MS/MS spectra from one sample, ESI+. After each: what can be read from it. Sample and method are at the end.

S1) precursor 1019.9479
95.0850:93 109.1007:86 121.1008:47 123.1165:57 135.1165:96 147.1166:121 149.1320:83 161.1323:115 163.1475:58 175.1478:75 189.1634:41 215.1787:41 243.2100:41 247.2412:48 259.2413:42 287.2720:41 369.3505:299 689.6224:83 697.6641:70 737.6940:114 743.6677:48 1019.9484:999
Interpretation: Tentatively CC(C)CCCC(C)C1CCC2C3CC=C4CC(CCCCCCCCC=CCCCCCCCC(=O)OC5CCC6(C)C(=CCC7C6CCC6(C)C(C(C)CCCC(C)C)CCC76)C5)CCC4(C)C3CCC12C or a related isomer (C72H122O2, [M+H]+). Class: Steroids and steroid derivatives. Confidence 0.50. RT = 1764 s.
Peak formulas, by exact mass: 1019.9484 precursor; 743.6677 C52H87O2+; 737.6940 C54H89+; 697.6641 C51H85+; 689.6224 C48H81O2+; 369.3505 C27H45+; 287.2720 C21H35+; 259.2413 C19H31+; 247.2412 C18H31+; 243.2100 C18H27+; 215.1787 C16H23+; 189.1634 C14H21+; 175.1478 C13H19+; 163.1475 C12H19+; 161.1323 C12H17+; 149.1320 C11H17+; 147.1166 C11H15+; 135.1165 C10H15+; 123.1165 C9H15+; 121.1008 C9H13+; 109.1007 C8H13+; 95.0850 C7H11+
Ranked candidates for C72H122O2 [M+H]+: CC(C)CCCC(C)C1CCC2C3CC=C4CC(CCCCCCCCC=CCCCCCCCC(=O)OC5CCC6(C)C(=CCC7C6CCC6(C)C(C(C)CCCC(C)C)CCC76)C5)CCC4(C)C3CCC12C 0.40; not listed 0.60

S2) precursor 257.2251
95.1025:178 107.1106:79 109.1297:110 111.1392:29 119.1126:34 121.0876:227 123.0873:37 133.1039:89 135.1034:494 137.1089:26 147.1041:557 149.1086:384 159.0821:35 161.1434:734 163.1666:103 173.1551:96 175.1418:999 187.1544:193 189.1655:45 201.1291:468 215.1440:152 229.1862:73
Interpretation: The ion is C19H29+. This scan alone may not settle the call. Much of the strong signal is not assigned to this ion. RT = 1766 s

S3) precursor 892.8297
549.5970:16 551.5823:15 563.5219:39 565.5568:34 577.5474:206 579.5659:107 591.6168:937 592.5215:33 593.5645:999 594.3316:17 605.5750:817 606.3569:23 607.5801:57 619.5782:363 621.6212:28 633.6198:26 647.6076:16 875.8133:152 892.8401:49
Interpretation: Tentative composition C56H110NO6+. This scan alone may not settle the call. RT = 1754 s

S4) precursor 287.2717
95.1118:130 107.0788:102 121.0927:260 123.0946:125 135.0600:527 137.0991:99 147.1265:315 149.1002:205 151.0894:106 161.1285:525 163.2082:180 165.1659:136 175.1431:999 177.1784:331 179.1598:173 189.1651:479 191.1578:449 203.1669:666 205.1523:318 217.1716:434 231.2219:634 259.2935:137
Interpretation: Tentative composition C21H35+. This scan alone may not settle the call. Much of the strong signal is not assigned to this ion. RT = 1769 s

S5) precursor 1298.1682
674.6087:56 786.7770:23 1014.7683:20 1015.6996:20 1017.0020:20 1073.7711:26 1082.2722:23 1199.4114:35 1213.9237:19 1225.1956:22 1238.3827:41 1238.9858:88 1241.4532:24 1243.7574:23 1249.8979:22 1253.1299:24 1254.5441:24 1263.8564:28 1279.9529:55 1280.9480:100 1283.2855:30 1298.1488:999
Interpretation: Tentative composition C90H153O4+. This ion alone may not settle the call. RT = 1774 s

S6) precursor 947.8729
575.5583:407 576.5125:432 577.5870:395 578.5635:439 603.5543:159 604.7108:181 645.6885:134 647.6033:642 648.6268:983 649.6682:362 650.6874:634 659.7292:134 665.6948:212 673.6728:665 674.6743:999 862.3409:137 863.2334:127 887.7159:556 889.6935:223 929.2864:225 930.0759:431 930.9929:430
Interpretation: Tentative composition C59H115N2O6+. This ion alone may not settle the call. RT = 1780 s

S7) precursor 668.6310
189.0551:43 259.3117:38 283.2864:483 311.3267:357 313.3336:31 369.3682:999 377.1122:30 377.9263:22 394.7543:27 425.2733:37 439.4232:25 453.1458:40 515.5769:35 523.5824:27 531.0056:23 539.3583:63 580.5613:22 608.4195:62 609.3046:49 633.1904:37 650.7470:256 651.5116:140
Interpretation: The ion is C45H82NO2+. This scan alone may not settle the call. Much of the strong signal is not assigned to this ion. RT = 1770 s

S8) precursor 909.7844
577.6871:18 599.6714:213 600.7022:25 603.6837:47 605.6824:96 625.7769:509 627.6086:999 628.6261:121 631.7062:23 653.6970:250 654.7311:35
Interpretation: The ion is C57H106NaO6+. This scan alone may not settle the call. RT = 1727 s

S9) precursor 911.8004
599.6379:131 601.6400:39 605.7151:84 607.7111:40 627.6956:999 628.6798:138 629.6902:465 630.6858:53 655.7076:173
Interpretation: The ion is C57H108NaO6+. This scan alone may not settle the call. RT = 1775 s

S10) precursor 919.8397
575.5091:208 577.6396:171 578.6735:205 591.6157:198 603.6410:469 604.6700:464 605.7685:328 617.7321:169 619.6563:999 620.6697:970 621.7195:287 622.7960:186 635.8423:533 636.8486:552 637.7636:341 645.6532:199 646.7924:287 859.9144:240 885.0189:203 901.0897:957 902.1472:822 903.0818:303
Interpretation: Tentative composition C57H111N2O6+. This ion alone may not settle the call. RT = 1732 s

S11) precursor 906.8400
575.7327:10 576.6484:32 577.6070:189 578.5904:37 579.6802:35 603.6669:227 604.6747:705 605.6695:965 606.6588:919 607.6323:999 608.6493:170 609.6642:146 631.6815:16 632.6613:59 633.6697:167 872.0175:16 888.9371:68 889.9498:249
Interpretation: Tentative composition C57H110NO6+. The selected precursor is its M+2 isotope peak. RT = 1738 s

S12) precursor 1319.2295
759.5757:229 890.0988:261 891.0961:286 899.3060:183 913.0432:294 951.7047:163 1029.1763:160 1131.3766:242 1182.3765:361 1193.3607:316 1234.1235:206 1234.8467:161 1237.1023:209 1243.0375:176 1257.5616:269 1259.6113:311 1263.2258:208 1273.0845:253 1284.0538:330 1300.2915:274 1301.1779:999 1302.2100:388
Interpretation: Tentative composition C90H160NO4+. This ion alone may not settle the call. RT = 1773 s

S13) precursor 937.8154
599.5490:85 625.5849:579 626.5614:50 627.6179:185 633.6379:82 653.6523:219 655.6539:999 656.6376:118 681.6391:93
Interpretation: The ion is C59H110NaO6+. This scan alone may not settle the call. RT = 1775 s

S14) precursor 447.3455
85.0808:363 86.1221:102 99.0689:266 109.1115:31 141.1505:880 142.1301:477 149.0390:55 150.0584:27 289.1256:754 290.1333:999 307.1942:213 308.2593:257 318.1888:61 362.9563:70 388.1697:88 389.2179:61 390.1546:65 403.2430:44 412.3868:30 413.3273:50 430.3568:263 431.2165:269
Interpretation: Tentative composition C28H47O4+. This scan alone may not settle the call. Much of the strong signal is not assigned to this ion. RT = 1794 s

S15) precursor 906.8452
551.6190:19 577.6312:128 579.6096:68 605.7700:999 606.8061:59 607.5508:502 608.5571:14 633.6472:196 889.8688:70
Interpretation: Tentative composition C57H112NO6+. RT = 1773 s

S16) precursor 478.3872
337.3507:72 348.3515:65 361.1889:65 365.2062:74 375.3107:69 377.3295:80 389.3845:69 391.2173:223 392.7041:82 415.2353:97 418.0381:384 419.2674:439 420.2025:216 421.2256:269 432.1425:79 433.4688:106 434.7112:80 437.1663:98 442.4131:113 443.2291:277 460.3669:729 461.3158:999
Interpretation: Tentative composition C29H52NO4+. This scan alone may not settle the call. RT = 1796 s

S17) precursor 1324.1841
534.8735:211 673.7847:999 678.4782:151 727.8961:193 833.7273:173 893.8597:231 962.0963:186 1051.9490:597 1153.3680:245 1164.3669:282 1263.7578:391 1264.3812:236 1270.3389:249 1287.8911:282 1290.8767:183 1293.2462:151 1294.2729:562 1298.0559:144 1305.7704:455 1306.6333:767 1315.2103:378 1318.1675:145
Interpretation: Tentative composition C90H156NaO4+. This ion alone may not settle the call. RT = 1762 s

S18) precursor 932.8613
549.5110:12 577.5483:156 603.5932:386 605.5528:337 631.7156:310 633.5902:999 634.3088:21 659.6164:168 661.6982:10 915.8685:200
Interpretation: The ion is C59H114NO6+. RT = 1773 s

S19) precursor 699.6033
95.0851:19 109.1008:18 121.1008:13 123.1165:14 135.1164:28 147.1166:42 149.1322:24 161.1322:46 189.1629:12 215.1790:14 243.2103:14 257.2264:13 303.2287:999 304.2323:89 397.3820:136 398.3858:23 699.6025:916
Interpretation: [M+Na]+ of C47H80O2; probably SE 29:1/18:2, CCCCCC=CCC=CCCCCCCCC(=O)OC1CCC2(C)C(=CCC3C2CCC2(C)C(C(C)CCC(CC)C(C)C)CCC32)C1 or a near isomer. Class: Steroids and steroid derivatives. Confidence 0.79. RT = 1751 s.
Peak formulas, by exact mass: 699.6025 precursor; 397.3820 C29H49+; 303.2287 C18H32NaO2+; 161.1322 C12H17+; 147.1166 C11H15+
Ranked candidates for C47H80O2 [M+Na]+: SE 29:1/18:2, CCCCCC=CCC=CCCCCCCCC(=O)OC1CCC2(C)C(=CCC3C2CCC2(C)C(C(C)CCC(CC)C(C)C)CCC32)C1 0.79; not listed 0.21

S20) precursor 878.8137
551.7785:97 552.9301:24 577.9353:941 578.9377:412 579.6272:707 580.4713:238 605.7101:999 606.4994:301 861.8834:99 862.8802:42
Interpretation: Tentative composition C55H108NO6+. This scan alone may not settle the call. RT = 1728 s

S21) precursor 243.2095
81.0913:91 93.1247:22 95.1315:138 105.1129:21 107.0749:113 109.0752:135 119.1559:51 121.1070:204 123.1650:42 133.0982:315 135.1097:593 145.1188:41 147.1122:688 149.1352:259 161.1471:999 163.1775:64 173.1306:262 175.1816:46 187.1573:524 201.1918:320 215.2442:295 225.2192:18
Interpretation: Not annotated. RT = 1766 s

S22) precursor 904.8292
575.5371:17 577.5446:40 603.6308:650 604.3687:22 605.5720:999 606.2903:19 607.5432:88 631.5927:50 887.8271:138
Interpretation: Tentative composition C57H110NO6+. Confidence 0.70. RT = 1736 s.
Peak formulas, by exact mass: 887.8271 C57H109NO5+•

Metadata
Acquired on: LTQ Velos ETD
Study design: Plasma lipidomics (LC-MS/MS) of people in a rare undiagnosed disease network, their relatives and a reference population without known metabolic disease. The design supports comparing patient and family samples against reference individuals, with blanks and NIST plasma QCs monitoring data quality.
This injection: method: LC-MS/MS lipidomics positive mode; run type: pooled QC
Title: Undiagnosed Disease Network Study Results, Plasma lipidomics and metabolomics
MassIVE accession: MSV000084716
